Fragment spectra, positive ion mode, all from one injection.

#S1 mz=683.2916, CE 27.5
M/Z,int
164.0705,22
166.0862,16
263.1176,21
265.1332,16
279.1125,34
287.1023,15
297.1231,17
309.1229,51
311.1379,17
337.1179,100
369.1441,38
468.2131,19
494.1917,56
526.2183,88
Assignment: Candidate ion formulas, none certain: C34H43N4O11+ (score 0.09, explains 96%).

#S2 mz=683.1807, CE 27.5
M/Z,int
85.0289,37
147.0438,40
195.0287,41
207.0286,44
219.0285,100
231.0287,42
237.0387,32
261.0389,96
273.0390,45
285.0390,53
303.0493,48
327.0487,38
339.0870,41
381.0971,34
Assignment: Ion formula probably C30H35O18+. Confidence 0.87.
Peak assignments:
85.0289 C4H5O2+
147.0438 C9H7O2+
195.0287 C9H7O5+
207.0286 C10H7O5+
219.0285 C11H7O5+
231.0287 C12H7O5+
237.0387 C11H9O6+
261.0389 C13H9O6+
273.0390 C14H9O6+
285.0390 C15H9O6+
303.0493 C15H11O7+
339.0870 C19H15O6+
381.0971 C21H17O7+

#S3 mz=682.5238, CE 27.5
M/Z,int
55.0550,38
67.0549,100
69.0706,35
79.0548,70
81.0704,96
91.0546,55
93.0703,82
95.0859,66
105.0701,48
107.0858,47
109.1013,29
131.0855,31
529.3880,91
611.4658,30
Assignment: By mass alone: 131.0855 C10H11+, 109.1013 C8H13+, 107.0858 C8H11+, 105.0701 C8H9+, 95.0859 C7H11+, 93.0703 C7H9+, 91.0546 C7H7+, 81.0704 C6H9+, 79.0548 C6H7+. Commonly read as 91.0546 (benzyl or tropylium), though other structures fit.

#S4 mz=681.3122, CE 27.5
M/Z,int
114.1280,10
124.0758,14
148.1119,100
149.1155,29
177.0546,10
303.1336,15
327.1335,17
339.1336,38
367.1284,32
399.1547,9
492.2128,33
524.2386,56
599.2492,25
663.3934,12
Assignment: By mass alone: 148.1119 C10H14N+, 124.0758 C7H10NO+, 114.1280 C7H16N+.

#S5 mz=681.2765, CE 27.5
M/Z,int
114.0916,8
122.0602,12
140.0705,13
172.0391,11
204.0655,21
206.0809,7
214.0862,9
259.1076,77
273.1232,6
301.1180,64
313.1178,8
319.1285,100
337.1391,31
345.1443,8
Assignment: Candidate ion formulas, none certain: C34H41N4O11+ (score 0.12, explains 100%). By mass alone: 140.0705 C7H10NO2+, 122.0602 C7H8NO+, 114.0916 C6H12NO+.

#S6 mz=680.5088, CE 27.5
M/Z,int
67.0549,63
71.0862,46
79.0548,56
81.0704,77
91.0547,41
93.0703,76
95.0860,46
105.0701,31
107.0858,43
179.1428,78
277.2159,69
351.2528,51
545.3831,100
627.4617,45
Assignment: Ion formula probably C39H70NO8+. Confidence 0.59.
Peak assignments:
67.0549 C5H7+
71.0862 C5H11+
79.0548 C6H7+
81.0704 C6H9+
91.0547 C7H7+
93.0703 C7H9+
95.0860 C7H11+
105.0701 C8H9+
107.0858 C8H11+
179.1428 C12H19O+
277.2159 C18H29O2+
351.2528 C21H35O4+
627.4617 C39H63O6+

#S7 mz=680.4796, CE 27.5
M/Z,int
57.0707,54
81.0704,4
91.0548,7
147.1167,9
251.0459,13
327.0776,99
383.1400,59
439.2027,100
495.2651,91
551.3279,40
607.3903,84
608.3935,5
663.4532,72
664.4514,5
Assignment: [M+NH4]+ of C42H63O4P, probably Tris(2,4-di-tert-butylphenyl)phosphate, CC(C)(C)c1ccc(OP(=O)(Oc2ccc(C(C)(C)C)cc2C(C)(C)C)Oc2ccc(C(C)(C)C)cc2C(C)(C)C)c(C(C)(C)C)c1. Confidence 0.72.
Peak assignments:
57.0707 C4H9+ (*C(C)(C)C)
81.0704 C6H9+
91.0548 C7H7+
147.1167 C11H15+
327.0776 C18H16O4P+
383.1400 C22H24O4P+
439.2027 C26H32O4P+
495.2651 C30H40O4P+
551.3279 C34H48O4P+
607.3903 C38H56O4P+
663.4532 C42H64O4P+
664.4514 C41H63NO4P+
Candidates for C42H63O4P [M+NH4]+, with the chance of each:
0.72 Tris(2,4-di-tert-butylphenyl)phosphate, CC(C)(C)c1ccc(OP(=O)(Oc2ccc(C(C)(C)C)cc2C(C)(C)C)Oc2ccc(C(C)(C)C)cc2C(C)(C)C)c(C(C)(C)C)c1
0.28 none of these

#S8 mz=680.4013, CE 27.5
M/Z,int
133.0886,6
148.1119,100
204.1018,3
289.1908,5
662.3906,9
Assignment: By mass alone: 148.1119 C10H14N+.

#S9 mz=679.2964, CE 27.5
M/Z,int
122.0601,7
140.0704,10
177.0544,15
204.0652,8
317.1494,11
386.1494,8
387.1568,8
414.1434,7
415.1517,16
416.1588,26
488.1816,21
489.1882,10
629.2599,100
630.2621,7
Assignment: Ion formula probably C35H43N4O10+. Confidence 0.58.
Peak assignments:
122.0601 C7H8NO+
140.0704 C7H10NO2+
177.0544 C10H9O3+
204.0652 C11H10NO3+
317.1494 C17H21N2O4+
386.1494 C23H20N3O3+
415.1517 C21H23N2O7+
416.1588 C21H24N2O7+•
488.1816 C27H26N3O6+
489.1882 C24H29N2O9+
629.2599 C34H37N4O8+
Candidates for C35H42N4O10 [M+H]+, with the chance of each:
0.38 Hv-NCC-1, COC(=O)C1C(=O)c2c([nH]c(Cc3[nH]c(C=O)c(C)c3CCO)c2C)C1c1[nH]c(CC2NC(=O)C(C(O)CO)=C2C)c(C)c1CCC(=O)O
0.62 none of these

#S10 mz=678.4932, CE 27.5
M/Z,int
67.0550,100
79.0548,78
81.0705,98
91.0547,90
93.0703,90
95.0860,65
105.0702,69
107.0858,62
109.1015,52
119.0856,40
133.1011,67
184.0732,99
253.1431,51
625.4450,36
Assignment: By mass alone: 133.1011 C10H13+, 119.0856 C9H11+, 109.1015 C8H13+, 107.0858 C8H11+, 105.0702 C8H9+, 95.0860 C7H11+, 93.0703 C7H9+, 91.0547 C7H7+, 81.0705 C6H9+, 79.0548 C6H7+. Commonly read as 91.0547 (benzyl or tropylium), though other structures fit.

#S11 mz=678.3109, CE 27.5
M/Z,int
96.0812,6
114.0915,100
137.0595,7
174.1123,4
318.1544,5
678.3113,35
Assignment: Candidate ion formulas, none certain: C34H48NO13+ (score 0.68, explains 87%). Assuming C34H48NO13+: assigned ions: 318.1544 C14H24NO7+, 174.1123 C8H16NO3+, 137.0595 C8H9O2+.

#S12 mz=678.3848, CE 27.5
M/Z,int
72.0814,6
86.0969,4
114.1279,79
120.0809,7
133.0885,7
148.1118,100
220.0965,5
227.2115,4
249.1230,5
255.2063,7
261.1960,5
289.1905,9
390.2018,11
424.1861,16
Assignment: Ion C37H52N5O7+, likely [M+H]+ of C37H51N5O7; structure open. Class: Carboxylic acids and derivatives. Confidence 0.81.
Peak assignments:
72.0814 C4H10N+
86.0969 C5H12N+
114.1279 C7H16N+
120.0809 C8H10N+
148.1118 C10H14N+
220.0965 C12H14NO3+
249.1230 C13H17N2O3+
255.2063 C14H27N2O2+
261.1960 C16H25N2O+
390.2018 C20H28N3O5+
424.1861 C23H26N3O5+

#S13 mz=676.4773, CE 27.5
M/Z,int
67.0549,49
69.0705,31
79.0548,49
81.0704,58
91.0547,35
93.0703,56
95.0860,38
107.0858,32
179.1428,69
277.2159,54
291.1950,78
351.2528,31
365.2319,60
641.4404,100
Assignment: Ion formula probably C39H66NO8+. Confidence 0.54.
Peak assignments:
67.0549 C5H7+
69.0705 C5H9+
79.0548 C6H7+
81.0704 C6H9+
91.0547 C7H7+
93.0703 C7H9+
95.0860 C7H11+
107.0858 C8H11+
179.1428 C12H19O+
277.2159 C18H29O2+
291.1950 C18H27O3+
351.2528 C21H35O4+
365.2319 C21H33O5+
641.4404 C39H61O7+

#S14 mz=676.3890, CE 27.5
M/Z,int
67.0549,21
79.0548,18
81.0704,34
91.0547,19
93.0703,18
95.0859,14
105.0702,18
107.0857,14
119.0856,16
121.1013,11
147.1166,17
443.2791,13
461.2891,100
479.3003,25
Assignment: Ion C33H58NO13+, likely [M+NH4]+ of C33H54O13; structure open. Confidence 0.77.
Peak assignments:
67.0549 C5H7+
79.0548 C6H7+
81.0704 C6H9+
91.0547 C7H7+
93.0703 C7H9+
95.0859 C7H11+
105.0702 C8H9+
107.0857 C8H11+
119.0856 C9H11+
121.1013 C9H13+
147.1166 C11H15+
479.3003 C27H43O7+

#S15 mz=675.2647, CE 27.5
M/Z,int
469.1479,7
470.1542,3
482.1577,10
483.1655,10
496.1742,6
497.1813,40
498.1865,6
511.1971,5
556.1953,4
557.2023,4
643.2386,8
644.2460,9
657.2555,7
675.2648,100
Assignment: Precursor loses H2O to 657.2555.

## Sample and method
Species named by the depositors: Ziziphus jujuba
Instrument: Q Exactive
Title: Reference metabolome of Ziziphus jujuba, several tissues, redundant spectra removed
